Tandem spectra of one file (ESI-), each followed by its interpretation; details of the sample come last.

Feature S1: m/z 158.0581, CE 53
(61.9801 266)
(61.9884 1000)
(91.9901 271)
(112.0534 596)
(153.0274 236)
Tentative composition C3H13NO4P-. A better scan would help confirm this. Observed at 12.4 min.

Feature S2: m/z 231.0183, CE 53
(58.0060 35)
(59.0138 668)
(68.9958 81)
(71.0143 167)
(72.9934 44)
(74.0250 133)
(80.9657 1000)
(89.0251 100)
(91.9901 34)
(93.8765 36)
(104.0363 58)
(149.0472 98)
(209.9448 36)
Candidate ion formulas, none certain: C5H11O8S- (60% of fragment height). If right, neutral C5H12O8S, [M-H]-. Assuming C5H11O8S-: fragment formulas: 89.0251 C3H5O3-, 80.9657 HO3S-, 72.9934 C2HO3-, 71.0143 C3H3O2-, 59.0138 C2H3O2-. Observed at 12.1 min.

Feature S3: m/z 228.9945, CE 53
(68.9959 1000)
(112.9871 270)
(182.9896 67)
Tentative composition C4H3F6O4-. Confidence 0.84. Observed at 12.4 min.
Assigned peaks: 68.9959 CF3-; 182.9896 C3HF6O2-

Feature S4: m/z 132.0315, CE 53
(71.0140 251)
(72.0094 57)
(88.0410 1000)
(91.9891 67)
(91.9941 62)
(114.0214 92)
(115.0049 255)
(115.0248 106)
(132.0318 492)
Precursor loses NH3 to 115.0049, CO2 to 88.0410. Low-mass fragments fit 72.0094 C2H2NO2-, 71.0140 C3H3O2-. Observed at 12.1 min.

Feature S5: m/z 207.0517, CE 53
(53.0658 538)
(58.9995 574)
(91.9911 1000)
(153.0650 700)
Tentative composition C7H11O7-. A better scan would help confirm this. Some main peaks are unassigned, so the spectrum may be mixed. Observed at 12.3 min.

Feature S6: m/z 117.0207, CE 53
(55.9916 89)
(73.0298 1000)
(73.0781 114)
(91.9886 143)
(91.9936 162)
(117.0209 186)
The ion is C5HN4-. Another ion of the same compound would help confirm this. Observed at 12.3 min.

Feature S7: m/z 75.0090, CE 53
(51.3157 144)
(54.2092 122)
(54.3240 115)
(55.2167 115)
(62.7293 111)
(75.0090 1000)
Tentative composition C2H3O3-. May be an in-source fragment. Observed at 12.4 min.

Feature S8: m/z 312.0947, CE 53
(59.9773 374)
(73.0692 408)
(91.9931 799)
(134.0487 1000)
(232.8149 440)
[M+HCOO]- of C10H13N5O4; a weak lead is Adenosine, Nc1ncnc2c1ncn2C1OC(CO)C(O)C1O or something close to it. Some main peaks are unassigned, so the spectrum may be mixed. Observed at 12.2 min.

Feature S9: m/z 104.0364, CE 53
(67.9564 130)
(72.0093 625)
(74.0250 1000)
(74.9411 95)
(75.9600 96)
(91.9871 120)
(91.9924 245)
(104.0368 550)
Precursor loses CH2O to 74.0250, CH4O to 72.0093. Low-mass fragments fit 74.0250 C2H4NO2-, 72.0093 C2H2NO2-. Observed at 12.4 min.

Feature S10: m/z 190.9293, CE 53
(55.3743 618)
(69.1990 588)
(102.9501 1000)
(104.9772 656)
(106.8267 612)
Likely inorganic or metal-containing ion. A better scan would help confirm this. Confidence 0.78. Observed at 12.4 min.

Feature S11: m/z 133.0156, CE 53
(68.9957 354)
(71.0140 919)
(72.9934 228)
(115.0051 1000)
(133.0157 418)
Tentative composition C5HN4O-. A better scan would help confirm this. Observed at 12.4 min.

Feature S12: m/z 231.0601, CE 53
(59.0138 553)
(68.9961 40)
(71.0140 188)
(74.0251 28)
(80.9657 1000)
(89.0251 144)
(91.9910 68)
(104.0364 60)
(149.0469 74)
Low-mass fragments fit 149.0469 C6H5N4O-, 71.0140 C3H3O2-, 59.0138 C2H3O2-. The spectrum may be mixed. Observed at 12.1 min.

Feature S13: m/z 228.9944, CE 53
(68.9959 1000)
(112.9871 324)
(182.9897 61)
Tentative composition C4H3F6O4-. Confidence 0.84. Observed at 12.0 min.
Assigned peaks: 68.9959 CF3-; 182.9897 C3HF6O2-

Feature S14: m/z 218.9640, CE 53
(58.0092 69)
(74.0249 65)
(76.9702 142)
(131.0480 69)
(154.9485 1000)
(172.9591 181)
Tentative composition C3H7O7S2-. Confidence 0.79. Observed at 12.2 min.
Assigned peaks: 76.9702 CHO2S-; 154.9485 C2H3O4S2-; 172.9591 C2H5O5S2-

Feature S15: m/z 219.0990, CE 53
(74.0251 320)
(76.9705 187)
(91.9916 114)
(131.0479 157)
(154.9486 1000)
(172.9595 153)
Tentative composition C8H15N2O5-. A better scan would help confirm this. Some main peaks are unassigned, so the spectrum may be mixed. The spectrum may be mixed. Observed at 12.2 min.

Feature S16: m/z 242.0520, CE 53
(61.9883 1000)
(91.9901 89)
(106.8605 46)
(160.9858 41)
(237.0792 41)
Precursor loses C6H12O6 to 61.9883. Candidate ion formulas, none certain: C6H12NO9- (68% of fragment height). Observed at 12.4 min.

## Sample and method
Mass spectrometer: Thermo Q Exactive Orbitrap
Run type: pooled QC
This injection: material: Duodenum; treatment group: Quality Control; chromatography: HILIC; Merck SeQuant ZIC-HILIC (150 x 2.1 mm, 5 µm); sample source: Quality Control
Data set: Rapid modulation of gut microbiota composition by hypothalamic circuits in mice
